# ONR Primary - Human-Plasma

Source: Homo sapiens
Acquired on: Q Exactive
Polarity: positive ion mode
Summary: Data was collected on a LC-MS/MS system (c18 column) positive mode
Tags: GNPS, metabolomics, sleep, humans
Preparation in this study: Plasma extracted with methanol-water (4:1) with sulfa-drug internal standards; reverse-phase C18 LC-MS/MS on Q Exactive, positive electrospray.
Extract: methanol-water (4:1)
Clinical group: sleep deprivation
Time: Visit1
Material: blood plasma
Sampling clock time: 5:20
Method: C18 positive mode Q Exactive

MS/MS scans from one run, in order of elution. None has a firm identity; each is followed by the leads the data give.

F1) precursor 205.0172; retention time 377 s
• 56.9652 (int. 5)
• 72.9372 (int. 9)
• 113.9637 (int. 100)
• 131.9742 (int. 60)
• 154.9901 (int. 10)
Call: Likely inorganic or metal-containing ion. Confidence 0.80.

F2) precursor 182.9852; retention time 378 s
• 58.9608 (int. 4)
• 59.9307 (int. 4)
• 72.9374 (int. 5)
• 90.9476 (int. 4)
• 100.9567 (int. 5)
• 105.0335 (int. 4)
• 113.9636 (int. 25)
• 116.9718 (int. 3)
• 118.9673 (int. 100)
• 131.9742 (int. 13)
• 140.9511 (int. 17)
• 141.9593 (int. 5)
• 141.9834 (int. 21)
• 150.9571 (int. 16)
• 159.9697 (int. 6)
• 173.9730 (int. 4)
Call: Likely inorganic or metal-containing ion. Confidence 0.80.

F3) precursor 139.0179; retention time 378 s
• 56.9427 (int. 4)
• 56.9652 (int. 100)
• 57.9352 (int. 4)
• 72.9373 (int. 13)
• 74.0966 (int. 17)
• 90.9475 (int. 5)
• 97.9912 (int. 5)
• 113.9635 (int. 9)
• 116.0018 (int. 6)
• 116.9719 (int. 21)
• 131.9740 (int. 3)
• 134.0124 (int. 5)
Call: Likely inorganic or metal-containing ion. Confidence 0.80.

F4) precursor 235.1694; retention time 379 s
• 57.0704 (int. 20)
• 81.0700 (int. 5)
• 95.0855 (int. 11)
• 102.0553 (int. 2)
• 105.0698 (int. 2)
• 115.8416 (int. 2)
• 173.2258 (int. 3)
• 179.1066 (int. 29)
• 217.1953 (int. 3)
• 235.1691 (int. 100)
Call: Mass differences fit C4H8 to 179.1066. Fragment formulas: 179.1066 C11H15O2+, 95.0855 C7H11+, 57.0704 C4H9+. Likely 3,5-Ditert-butyl-4-hydroxybenzaldehyde, CC(C)(C)c1cc(C=O)cc(C(C)(C)C)c1O (C15H22O2, [M+H]+). Confidence 0.84.
Structure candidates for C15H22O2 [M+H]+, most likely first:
  3,5-Ditert-butyl-4-hydroxybenzaldehyde, CC(C)(C)c1cc(C=O)cc(C(C)(C)C)c1O 84%
  3,5-Di-tert-butylsalicylaldehyde, CC(C)(C)c1cc(C=O)c(O)c(C(C)(C)C)c1 6%
  other 10%

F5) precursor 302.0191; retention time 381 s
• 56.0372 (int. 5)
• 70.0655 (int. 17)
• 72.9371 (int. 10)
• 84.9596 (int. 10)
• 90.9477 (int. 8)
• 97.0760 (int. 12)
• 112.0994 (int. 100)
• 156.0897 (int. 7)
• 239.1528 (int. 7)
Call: Fragments with one fitting formula: 97.0760 C5H9N2+, 70.0655 C4H8N+.

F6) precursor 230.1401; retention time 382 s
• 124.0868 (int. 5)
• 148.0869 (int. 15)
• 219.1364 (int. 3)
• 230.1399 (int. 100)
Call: Assigned ions: 148.0869 C8H10N3+, 124.0868 C6H10N3+. C12H16N5+; most likely C12H15N5 as [M+H]+. No structure assigned. Confidence 0.85.

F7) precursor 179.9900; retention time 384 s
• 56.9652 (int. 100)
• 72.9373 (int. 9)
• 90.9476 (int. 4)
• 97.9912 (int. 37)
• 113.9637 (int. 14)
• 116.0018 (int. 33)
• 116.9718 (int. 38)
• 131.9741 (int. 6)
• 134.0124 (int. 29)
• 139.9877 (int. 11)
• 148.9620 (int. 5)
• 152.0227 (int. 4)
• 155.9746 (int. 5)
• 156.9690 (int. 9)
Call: Likely inorganic or metal-containing ion. Confidence 0.80.

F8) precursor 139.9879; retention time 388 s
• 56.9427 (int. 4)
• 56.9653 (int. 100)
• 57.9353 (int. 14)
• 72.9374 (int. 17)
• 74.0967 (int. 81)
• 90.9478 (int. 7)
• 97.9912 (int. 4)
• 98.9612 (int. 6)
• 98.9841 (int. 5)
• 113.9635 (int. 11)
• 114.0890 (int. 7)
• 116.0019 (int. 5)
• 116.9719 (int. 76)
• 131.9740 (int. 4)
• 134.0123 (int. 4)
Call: Likely inorganic or metal-containing ion. Confidence 0.80.

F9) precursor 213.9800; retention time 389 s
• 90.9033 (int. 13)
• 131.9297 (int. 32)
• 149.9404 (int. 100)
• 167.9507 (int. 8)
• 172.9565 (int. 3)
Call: Likely inorganic or metal-containing ion. Confidence 0.80.

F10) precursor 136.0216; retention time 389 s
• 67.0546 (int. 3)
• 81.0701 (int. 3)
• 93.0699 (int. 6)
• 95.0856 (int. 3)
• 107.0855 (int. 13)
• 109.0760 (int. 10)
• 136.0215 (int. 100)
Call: Tentative composition C7H6NS+.

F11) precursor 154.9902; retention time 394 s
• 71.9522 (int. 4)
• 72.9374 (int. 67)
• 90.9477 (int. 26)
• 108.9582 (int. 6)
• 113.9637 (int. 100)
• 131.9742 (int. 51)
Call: Likely inorganic or metal-containing ion. Confidence 0.80.

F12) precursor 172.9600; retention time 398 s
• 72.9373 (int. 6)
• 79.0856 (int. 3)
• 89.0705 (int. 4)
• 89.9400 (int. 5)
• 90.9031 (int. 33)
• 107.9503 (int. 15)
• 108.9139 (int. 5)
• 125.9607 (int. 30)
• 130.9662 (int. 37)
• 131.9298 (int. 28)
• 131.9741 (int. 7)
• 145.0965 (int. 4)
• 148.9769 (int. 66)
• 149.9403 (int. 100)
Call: Likely inorganic or metal-containing ion. Confidence 0.80.

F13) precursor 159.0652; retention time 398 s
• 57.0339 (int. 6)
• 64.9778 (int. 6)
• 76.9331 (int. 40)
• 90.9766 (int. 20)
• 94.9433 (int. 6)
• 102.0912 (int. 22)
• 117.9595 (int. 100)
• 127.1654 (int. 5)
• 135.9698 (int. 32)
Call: Likely inorganic or metal-containing ion. This scan alone may not settle the call. Confidence 0.78.

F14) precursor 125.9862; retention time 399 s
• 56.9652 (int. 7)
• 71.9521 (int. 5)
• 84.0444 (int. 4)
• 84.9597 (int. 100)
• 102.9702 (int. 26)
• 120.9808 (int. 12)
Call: Likely calcium adduct ion: CaC3H4NO2+. Confidence 0.65.

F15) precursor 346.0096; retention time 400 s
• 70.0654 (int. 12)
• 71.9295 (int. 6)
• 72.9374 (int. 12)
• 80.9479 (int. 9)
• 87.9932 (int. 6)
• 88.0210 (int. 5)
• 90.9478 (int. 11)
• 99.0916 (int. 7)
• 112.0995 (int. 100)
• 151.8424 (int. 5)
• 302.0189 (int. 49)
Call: Mass differences fit CO2 to 302.0189. Fragments with one fitting formula: 99.0916 C5H11N2+, 70.0654 C4H8N+.

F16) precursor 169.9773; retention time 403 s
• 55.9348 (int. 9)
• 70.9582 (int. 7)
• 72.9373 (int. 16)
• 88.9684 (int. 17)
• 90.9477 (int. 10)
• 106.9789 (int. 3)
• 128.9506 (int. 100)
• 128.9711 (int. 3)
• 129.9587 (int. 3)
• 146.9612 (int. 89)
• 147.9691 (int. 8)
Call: Likely inorganic or metal-containing ion. Confidence 0.80.

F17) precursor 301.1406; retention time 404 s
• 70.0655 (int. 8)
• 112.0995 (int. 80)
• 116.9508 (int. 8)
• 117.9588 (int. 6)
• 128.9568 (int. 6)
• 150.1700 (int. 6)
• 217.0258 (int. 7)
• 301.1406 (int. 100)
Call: Tentative composition C16H22NaO4+. This ion alone may not settle the call.

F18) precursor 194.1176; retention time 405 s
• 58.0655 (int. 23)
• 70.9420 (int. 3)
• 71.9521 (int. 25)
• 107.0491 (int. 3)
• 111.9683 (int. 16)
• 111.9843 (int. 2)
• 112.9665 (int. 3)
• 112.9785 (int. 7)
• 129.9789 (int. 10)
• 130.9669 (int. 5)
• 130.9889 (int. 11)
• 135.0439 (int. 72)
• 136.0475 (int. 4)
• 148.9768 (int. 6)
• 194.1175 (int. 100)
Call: Mass differences fit C3H9N to 135.0439. Peaks explained: 135.0439 C8H7O2+, 58.0655 C3H8N+. C11H16NO2+; most likely C11H16NO2 as [M]+. No structure assigned. Confidence 0.81.
Structure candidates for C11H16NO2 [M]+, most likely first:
  (4-carboxyphenyl)methyl-trimethylazanium, C[N+](C)(C)Cc1ccc(C(=O)O)cc1 48%
  (3-carboxyphenyl)methyl-trimethylazanium, C[N+](C)(C)Cc1cccc(C(=O)O)c1 3%
  other 49%

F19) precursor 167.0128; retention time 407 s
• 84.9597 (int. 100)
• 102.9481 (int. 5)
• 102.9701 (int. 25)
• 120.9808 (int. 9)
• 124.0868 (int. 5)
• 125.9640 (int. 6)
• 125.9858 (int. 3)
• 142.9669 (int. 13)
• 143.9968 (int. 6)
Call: Likely inorganic or metal-containing ion. Confidence 0.80.
